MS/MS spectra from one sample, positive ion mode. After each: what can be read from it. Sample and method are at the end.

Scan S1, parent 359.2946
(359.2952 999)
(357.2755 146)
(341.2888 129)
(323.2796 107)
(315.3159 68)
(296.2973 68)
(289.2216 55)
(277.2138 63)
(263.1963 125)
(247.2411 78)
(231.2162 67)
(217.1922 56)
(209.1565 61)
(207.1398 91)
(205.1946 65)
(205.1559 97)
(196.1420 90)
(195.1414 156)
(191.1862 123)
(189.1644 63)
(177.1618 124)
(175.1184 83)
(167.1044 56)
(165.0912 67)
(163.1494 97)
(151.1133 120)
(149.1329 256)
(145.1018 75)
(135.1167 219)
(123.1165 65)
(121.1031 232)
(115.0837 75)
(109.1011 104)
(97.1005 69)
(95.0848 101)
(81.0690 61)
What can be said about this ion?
Ion formula C24H39O2+; adduct and structure open. Retention time: 7.9 min.

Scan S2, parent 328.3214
(326.7371 71)
(312.3175 41)
(312.2593 260)
(311.3147 348)
(310.3104 999) <C20H40NO+ (loss of H2O)>
(304.1866 51)
(295.1779 65)
(292.3015 97)
(291.2744 34)
(291.2354 35)
(287.0709 34)
(284.1636 74)
(281.3041 49)
(280.2890 67)
(270.1311 37)
(268.1342 37)
(265.1261 46)
(263.2192 42)
(255.2307 35)
(238.2221 37)
(237.2228 108)
(221.1295 62)
(219.0934 72)
(203.0216 35)
(194.1058 35)
(187.0449 58)
(169.1055 49)
(163.1476 34)
(151.1466 42)
(133.1019 48) <C10H13+>
(129.1302 34)
(123.1186 97)
(109.1019 81) <C8H13+>
(107.0866 49)
(95.0844 39)
(76.0378 42)
Identity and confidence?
C20H42NO2+; most likely C20H41NO2 as [M+H]+. No structure assigned. Retention time: 7.9 min.

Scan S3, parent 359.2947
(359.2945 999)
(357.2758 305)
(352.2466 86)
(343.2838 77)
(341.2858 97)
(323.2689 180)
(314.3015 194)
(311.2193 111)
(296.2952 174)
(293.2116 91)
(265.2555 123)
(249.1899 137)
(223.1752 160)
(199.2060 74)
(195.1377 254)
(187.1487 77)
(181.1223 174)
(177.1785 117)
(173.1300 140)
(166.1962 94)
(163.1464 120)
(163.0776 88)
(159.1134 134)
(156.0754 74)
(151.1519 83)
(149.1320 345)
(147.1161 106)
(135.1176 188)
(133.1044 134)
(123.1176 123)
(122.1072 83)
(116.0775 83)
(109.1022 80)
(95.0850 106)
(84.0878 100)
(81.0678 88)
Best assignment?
Ion formula C24H39O2+; adduct and structure open. Retention time: 7.9 min.

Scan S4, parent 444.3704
(444.3675 999) <precursor>
(442.3527 31)
(442.2468 16)
(441.3484 23)
(431.1107 22)
(429.2985 20)
(425.3497 18)
(424.2939 17)
(420.1857 15)
(386.3007 20)
(347.2877 15)
(339.2152 16)
(318.1783 15)
(299.1987 15)
(281.2322 17)
(231.0548 17)
(227.1165 15)
(223.1748 21)
(195.2008 17)
(189.1671 21)
(177.1330 15)
(165.0893 19)
(163.1471 20) <C12H19+>
(156.9789 15)
(146.0557 18)
(145.1025 18)
(145.0433 21)
(144.1002 32)
(140.0419 16)
(133.1040 15)
(123.1156 24)
(118.0339 15)
(111.0882 19)
(103.0394 19) <C4H7O3+>
(85.0279 235) <C4H5O2+>
(81.0707 28) <C6H9+>
What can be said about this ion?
Best ion formula, uncertain: C25H50NO5+. This scan alone may not settle the call. Retention time: 7.9 min.

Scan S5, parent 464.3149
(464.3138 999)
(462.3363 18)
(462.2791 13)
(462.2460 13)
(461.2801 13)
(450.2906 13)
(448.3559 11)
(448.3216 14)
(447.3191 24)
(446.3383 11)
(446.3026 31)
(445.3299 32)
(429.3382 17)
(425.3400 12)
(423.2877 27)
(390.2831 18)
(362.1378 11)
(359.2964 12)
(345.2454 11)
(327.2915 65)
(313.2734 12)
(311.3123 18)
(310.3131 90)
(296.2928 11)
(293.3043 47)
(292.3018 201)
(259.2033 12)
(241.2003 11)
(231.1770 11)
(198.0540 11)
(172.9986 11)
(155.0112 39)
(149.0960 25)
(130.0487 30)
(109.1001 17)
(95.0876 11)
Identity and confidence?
Ion formula C23H47NO6P+; adduct and structure open. This scan alone may not settle the call. Retention time: 7.9 min.

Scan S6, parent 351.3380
(351.3382 999) <precursor>
(349.3199 22)
(337.2744 20)
(335.3291 23)
(334.3331 120)
(333.3909 21)
(333.3263 833) <C22H41N2+ (loss of H2O)>
(332.2900 22)
(331.3146 30)
(331.2001 17)
(326.1771 19)
(282.7703 20)
(270.2236 28)
(264.2703 93)
(247.2432 17)
(229.0793 18)
(226.1048 17)
(206.1611 18)
(183.1165 21)
(181.0912 22)
(164.0900 20)
(155.1760 20)
(152.1438 17)
(151.1247 36)
(149.1047 22)
(139.1219 17)
(138.1191 39)
(137.1083 622)
(122.0840 73)
(121.0786 35)
(117.0717 17)
(117.0477 19)
(85.8799 23)
Annotation?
Best ion formula, uncertain: C22H43N2O+. This scan alone may not settle the call. Retention time: 7.9 min.

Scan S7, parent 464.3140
(464.3135 999) <precursor>
(461.3130 15)
(447.3155 6)
(446.3013 48) <C23H45NO5P+ (loss of H2O)>
(421.2523 7)
(391.2901 7)
(390.2763 29) <C20H41NO4P+ (loss of C3H6O2)>
(327.2907 7)
(311.3146 18)
(310.3121 86)
(293.3026 41)
(292.3006 234) <C20H38N+>
(223.1682 6)
(198.0562 13)
(173.0214 28) <C3H10O6P+>
(155.0103 19) <C3H8O5P+>
(151.1494 5)
(149.1341 6)
(142.0237 17)
(135.1180 6)
(109.1002 11) <C8H13+>
(107.0858 5)
(97.1000 6)
(81.0711 6)
Best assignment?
Tentatively the lipid LPE O-18:2 (C23H46NO6P, [M+H]+). This scan alone may not settle the call. Retention time: 7.9 min.

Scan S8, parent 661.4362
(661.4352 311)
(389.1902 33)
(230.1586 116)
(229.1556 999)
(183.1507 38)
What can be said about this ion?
Best ion formula, uncertain: C36H61N4O5S+. This scan alone may not settle the call. Retention time: 8.0 min.

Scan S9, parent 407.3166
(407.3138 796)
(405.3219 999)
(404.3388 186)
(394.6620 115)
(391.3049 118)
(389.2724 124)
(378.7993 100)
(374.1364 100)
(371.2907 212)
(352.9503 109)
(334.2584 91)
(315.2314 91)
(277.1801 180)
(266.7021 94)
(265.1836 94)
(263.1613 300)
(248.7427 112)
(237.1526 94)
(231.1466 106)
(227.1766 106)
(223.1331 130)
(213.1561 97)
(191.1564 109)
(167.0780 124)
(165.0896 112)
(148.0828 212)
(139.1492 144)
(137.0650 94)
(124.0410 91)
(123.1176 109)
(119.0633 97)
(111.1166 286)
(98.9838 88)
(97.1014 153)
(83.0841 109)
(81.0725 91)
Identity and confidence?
Small ions: 111.1166 C8H15+, 97.1014 C7H13+. Retention time: 8.0 min.

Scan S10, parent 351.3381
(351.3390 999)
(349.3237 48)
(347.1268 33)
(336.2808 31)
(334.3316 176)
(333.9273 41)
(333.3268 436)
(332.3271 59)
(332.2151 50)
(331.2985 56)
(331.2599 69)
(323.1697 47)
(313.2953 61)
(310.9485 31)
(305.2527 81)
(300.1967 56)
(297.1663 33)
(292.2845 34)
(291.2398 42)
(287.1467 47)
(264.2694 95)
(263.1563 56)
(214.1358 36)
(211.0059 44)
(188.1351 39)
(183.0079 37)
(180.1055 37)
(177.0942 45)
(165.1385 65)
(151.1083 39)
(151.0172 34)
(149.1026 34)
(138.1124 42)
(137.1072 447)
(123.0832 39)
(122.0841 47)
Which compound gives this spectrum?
Mass differences fit H2O to 333.3268. Small ions: 165.1385 C10H17N2+, 137.1072 C8H13N2+. Retention time: 8.0 min.

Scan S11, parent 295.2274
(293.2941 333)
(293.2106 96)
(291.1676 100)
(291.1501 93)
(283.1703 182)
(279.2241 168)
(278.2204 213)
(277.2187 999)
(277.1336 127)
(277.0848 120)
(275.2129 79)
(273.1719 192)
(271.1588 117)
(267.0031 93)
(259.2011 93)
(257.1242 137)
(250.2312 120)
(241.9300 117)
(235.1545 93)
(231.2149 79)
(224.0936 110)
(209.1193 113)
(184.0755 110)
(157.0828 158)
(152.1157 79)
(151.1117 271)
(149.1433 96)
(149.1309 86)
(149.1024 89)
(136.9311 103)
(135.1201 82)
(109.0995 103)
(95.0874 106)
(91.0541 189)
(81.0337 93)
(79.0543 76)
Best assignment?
Best ion formula, uncertain: C18H31O3+. Some main peaks are unassigned, so the spectrum may be mixed. Retention time: 8.0 min.

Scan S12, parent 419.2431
(419.2450 413) <precursor>
(417.3461 65)
(417.2946 97)
(417.2613 61)
(402.2410 97)
(401.3107 70)
(401.2349 217)
(400.3306 123)
(399.3259 240)
(387.2165 106) <C23H31O5+ (loss of CH4O)>
(383.2188 71)
(358.2764 73)
(357.2759 59)
(355.2374 63)
(304.1620 45)
(264.1362 71)
(263.1272 84) <C15H19O4+>
(251.1285 45) <C14H19O4+>
(235.0929 44)
(231.1042 91)
(221.1184 48)
(209.0727 45)
(198.0784 99)
(197.0815 999) <C10H13O4+>
(188.0839 43)
(185.0962 61) <C13H13O+>
(181.0834 70)
(169.0918 75)
(154.0659 44)
(151.0742 49)
(143.0911 45)
(135.1204 51)
(134.0310 42)
(133.1011 67) <C10H13+>
(123.1183 60)
(95.0872 74)
What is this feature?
C24H35O6+; most likely C24H34O6 as [M+H]+. No structure assigned. Retention time: 8.0 min.
Ranked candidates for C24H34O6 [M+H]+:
Mexrenoic acid, COC(=O)C1CC2=CC(=O)CCC2(C)C2CCC3(C)C(CCC3(O)CCC(=O)O)C12 10%
other 90%

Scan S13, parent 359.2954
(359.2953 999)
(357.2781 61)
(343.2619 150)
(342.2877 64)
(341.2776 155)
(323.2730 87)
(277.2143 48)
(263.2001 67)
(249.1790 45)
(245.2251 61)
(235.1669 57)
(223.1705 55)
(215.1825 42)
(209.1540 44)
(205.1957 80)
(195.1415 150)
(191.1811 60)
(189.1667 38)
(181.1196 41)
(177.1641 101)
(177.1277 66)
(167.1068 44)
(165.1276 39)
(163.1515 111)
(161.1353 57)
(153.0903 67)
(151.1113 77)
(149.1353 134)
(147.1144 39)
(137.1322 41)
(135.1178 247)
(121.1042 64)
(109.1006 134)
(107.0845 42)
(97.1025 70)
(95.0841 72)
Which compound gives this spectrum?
[M+H-H2O]+ of C24H40O3; best candidate, uncertain: Lithocholic acid, CC(CCC(=O)O)C1CCC2C3CCC4CC(O)CCC4(C)C3CCC12C. Retention time: 8.0 min.

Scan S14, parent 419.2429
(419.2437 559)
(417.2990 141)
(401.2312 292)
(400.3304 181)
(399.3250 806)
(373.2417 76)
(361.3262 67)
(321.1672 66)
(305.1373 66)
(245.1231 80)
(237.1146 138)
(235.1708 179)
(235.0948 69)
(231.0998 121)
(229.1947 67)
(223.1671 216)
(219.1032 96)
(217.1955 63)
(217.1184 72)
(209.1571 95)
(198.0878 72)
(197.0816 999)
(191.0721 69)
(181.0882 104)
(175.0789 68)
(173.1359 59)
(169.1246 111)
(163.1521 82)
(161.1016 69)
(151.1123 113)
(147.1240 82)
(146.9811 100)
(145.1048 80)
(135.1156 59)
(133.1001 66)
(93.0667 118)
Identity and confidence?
Ion formula C24H35O6+; adduct and structure open. Retention time: 8.0 min.

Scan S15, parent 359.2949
(359.2940 999) <precursor>
(342.2875 33)
(341.2858 129)
(324.2759 24)
(323.2724 73) <C24H35+ (loss of 2 H2O)>
(277.2186 39)
(263.2016 44)
(249.1862 77)
(245.2267 32) <C18H29+>
(235.1687 32) <C15H23O2+>
(231.2128 26)
(223.1699 32) <C14H23O2+>
(209.1542 50) <C13H21O2+>
(205.1958 36) <C15H25+>
(205.1593 23) <C14H21O+>
(203.1822 30)
(195.1379 99) <C12H19O2+>
(189.1648 22)
(181.1227 42) <C11H17O2+>
(177.1636 73) <C13H21+>
(169.1224 51) <C10H17O2+>
(167.1064 21) <C10H15O2+>
(163.1491 66)
(161.1319 29) <C12H17+>
(151.1113 23) <C10H15O+>
(150.1368 22)
(149.1326 160) <C11H17+>
(147.1197 20)
(137.1324 41) <C10H17+>
(135.1168 91) <C10H15+>
(133.1012 25) <C10H13+>
(123.1153 35)
(121.1030 65)
(109.1011 40) <C8H13+>
(95.0845 39) <C7H11+>
(81.0696 24) <C6H9+>
What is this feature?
[M+H-H2O]+ of C24H40O3; best candidate, uncertain: Lithocholic acid, CC(CCC(=O)O)C1CCC2C3CCC4CC(O)CCC4(C)C3CCC12C. Class: Steroids and steroid derivatives. Retention time: 8.0 min.
Ranked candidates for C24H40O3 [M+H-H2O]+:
Lithocholic acid, CC(CCC(=O)O)C1CCC2C3CCC4CC(O)CCC4(C)C3CCC12C 53%
CC(CCC(=O)O)C1CCC2C3CCC4(O)CCCCC4(C)C3CCC12C 4%
CC(CCC(=O)O)C1CCC2C3CCC4CCCC(O)C4(C)C3CCC12C 4%
other 39%

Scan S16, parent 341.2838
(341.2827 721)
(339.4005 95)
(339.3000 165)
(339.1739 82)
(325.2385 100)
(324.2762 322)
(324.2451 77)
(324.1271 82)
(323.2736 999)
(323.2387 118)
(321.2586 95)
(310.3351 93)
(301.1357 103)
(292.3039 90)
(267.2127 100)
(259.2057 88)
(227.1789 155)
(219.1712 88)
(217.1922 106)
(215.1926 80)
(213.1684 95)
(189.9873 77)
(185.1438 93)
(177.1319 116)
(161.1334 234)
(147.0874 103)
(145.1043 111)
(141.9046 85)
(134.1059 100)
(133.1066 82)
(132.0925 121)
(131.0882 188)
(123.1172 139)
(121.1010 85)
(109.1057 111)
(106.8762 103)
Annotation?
Best ion formula, uncertain: C24H37O+. Retention time: 8.1 min.

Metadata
Species: Mus musculus
Acquired on: maXis
Preparation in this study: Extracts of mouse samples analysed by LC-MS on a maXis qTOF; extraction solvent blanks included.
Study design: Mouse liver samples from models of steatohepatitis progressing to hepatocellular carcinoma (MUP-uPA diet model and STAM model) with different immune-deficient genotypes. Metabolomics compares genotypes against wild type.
Genotype: Cd8a knockout
Model: STAM
Dataset: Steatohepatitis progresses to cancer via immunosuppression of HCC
